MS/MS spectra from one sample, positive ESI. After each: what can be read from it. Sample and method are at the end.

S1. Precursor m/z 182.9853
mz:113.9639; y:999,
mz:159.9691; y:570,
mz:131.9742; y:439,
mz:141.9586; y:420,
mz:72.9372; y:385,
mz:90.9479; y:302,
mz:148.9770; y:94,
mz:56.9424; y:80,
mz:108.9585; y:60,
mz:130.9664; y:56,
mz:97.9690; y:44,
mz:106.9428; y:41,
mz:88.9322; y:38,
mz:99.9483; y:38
Likely inorganic or metal-containing ion. (p = 0.80). Eluted at 99 s.

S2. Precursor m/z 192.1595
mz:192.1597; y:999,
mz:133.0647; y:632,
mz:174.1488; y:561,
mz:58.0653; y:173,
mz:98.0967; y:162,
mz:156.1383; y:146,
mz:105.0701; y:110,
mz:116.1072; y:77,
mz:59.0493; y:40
The ion is C9H22NO3+. (p = 0.96). Eluted at 97 s.
Fragment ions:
58.0653 C3H8N+
59.0493 C3H7O+
98.0967 C6H12N+
105.0701 C8H9+
116.1072 C6H14NO+
156.1383 C9H18NO+
174.1488 C9H20NO2+
192.1597 C9H22NO3+ precursor

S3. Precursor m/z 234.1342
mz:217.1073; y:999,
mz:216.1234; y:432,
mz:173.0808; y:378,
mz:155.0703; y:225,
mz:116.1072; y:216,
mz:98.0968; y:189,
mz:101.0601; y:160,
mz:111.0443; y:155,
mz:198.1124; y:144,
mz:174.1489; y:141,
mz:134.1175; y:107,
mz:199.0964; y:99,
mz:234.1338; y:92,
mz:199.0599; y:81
C10H20NO5+; most likely C10H19NO5 as [M+H]+. No structure assigned. (p = 0.83). Eluted at 96 s.
Chance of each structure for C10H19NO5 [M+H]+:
4-[bis(2-hydroxypropyl)amino]-4-oxobutanoic acid, CC(O)CN(CC(C)O)C(=O)CCC(=O)O, p=0.15
other, p=0.85
Fragment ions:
98.0968 C6H12N+
101.0601 C5H9O2+
111.0443 C6H7O2+
116.1072 C6H14NO+
134.1175 C6H16NO2+
155.0703 C8H11O3+
173.0808 C8H13O4+
198.1124 C10H16NO3+
199.0964 C10H15O4+
216.1234 C10H18NO4+
217.1073 C10H17O5+
234.1338 C10H20NO5+ precursor

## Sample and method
Species named by the depositors: Cyanobacteria
Acquired on: Q Exactive
Study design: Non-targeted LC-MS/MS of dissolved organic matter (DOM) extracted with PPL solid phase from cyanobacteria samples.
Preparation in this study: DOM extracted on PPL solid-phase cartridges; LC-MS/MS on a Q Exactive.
Extract: PPL solid phase extraction
Material: dissolved organic matter PPL extract
Title: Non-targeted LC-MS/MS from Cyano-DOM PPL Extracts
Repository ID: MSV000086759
